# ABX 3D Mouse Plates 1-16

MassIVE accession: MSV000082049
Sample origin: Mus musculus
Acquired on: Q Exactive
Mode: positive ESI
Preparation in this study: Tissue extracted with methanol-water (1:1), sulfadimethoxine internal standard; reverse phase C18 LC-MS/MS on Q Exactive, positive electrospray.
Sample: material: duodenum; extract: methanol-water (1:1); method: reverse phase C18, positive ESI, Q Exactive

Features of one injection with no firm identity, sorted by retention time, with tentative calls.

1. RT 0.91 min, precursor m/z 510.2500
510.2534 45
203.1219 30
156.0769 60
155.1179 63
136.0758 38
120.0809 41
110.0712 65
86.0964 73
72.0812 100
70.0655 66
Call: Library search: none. Formula candidates: C30H32N5O3+, score 0.08. By mass alone: 156.0769 C6H10N3O2+, 155.1179 C8H15N2O+, 136.0758 C8H10NO+, 120.0809 C8H10N+, 110.0712 C5H8N3+, 86.0964 C5H12N+, 72.0812 C4H10N+, 70.0655 C4H8N+.

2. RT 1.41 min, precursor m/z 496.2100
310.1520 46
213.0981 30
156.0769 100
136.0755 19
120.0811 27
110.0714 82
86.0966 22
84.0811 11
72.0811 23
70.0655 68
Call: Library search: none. Formula: undetermined. By mass alone: 156.0769 C6H10N3O2+, 136.0755 C8H10NO+, 120.0811 C8H10N+, 110.0714 C5H8N3+, 86.0966 C5H12N+, 84.0811 C5H10N+, 72.0811 C4H10N+, 70.0655 C4H8N+.

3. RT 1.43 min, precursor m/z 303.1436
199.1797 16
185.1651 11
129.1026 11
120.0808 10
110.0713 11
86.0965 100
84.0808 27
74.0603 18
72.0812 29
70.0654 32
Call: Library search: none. Formula: undetermined. By mass alone: 120.0808 C8H10N+, 110.0713 C5H8N3+, 86.0965 C5H12N+, 84.0808 C5H10N+, 74.0603 C3H8NO+, 72.0812 C4H10N+, 70.0654 C4H8N+.

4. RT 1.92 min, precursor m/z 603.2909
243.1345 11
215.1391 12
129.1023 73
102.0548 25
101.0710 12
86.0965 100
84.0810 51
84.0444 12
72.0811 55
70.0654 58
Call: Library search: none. Formula candidates: C31H43N2O10+, score 0.29. By mass alone: 102.0548 C4H8NO2+, 101.0710 C4H9N2O+, 86.0965 C5H12N+, 84.0810 C5H10N+, 84.0444 C4H6NO+, 72.0811 C4H10N+, 70.0654 C4H8N+.

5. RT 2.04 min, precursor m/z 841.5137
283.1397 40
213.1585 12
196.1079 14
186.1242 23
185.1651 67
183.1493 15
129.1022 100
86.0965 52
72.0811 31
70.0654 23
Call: C38H69N10O11+; most likely C38H68N10O11 as [M+H]+. No structure assigned. Estimated probability 0.90.
Peak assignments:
- 70.0654: C4H8N+
- 72.0811: C4H10N+
- 86.0965: C5H12N+
- 183.1493: C10H19N2O+
- 185.1651: C10H21N2O+
- 186.1242: C8H16N3O2+
- 196.1079: C9H14N3O2+

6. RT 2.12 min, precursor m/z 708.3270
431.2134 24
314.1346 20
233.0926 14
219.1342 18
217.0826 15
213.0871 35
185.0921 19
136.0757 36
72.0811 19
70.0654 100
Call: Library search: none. Formula candidates: C41H46N3O8+, score 0.08. By mass alone: 136.0757 C8H10NO+, 72.0811 C4H10N+, 70.0654 C4H8N+.

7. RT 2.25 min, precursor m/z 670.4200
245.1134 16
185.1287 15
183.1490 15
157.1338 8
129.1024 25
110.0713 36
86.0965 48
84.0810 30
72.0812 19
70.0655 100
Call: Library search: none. Formula: undetermined. By mass alone: 157.1338 C8H17N2O+, 110.0713 C5H8N3+, 86.0965 C5H12N+, 84.0810 C5H10N+, 72.0812 C4H10N+, 70.0655 C4H8N+.

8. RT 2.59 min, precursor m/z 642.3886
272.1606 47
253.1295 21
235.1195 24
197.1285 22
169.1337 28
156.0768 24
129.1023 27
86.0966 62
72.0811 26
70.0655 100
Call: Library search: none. Formula: undetermined. By mass alone: 169.1337 C9H17N2O+, 156.0768 C6H10N3O2+, 86.0966 C5H12N+, 72.0811 C4H10N+, 70.0655 C4H8N+.
